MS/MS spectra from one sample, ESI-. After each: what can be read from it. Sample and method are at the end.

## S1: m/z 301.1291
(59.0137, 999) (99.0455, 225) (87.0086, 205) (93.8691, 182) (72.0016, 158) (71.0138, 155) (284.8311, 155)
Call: Ion formula probably C14H21O7-. The spectrum may be mixed. RT 13.3 min. CE 30.
Annotated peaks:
- 59.0137 C2H3O2-
- 71.0138 C3H3O2-
- 87.0086 C3H3O3-
- 99.0455 C5H7O2-

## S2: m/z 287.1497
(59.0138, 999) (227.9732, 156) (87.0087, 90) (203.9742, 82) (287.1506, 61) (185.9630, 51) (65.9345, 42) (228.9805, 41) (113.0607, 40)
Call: Ion formula probably C14H23O6-. The spectrum may be mixed. RT 13.3 min. CE 30.
Annotated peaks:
- 59.0138 C2H3O2-
- 87.0087 C3H3O3-
- 113.0607 C6H9O2-
- 287.1506 C14H23O6- precursor

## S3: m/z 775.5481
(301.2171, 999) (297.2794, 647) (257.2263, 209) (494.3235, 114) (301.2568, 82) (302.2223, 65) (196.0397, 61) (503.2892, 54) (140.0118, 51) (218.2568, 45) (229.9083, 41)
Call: C42H80O10P-; most likely C42H81O10P as [M-H]-. No structure assigned. This scan alone may not settle the call. RT 13.3 min. CE 30.
Annotated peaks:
- 297.2794 C19H37O2-
- 301.2171 C20H29O2-
- 494.3235 C28H46O7-•

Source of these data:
Organism or sample type: Caenorhabditis elegans
MS platform: Thermo Orbitrap ID-X Tribrid
Genotype: osm-8(dr170) mutant
Time: day 1 adult
Method: negative mode lipidomics, C18
Medium: NGM plates with OP50, 51 mM NaCl
Material: whole worms (day 1 adults)
Sample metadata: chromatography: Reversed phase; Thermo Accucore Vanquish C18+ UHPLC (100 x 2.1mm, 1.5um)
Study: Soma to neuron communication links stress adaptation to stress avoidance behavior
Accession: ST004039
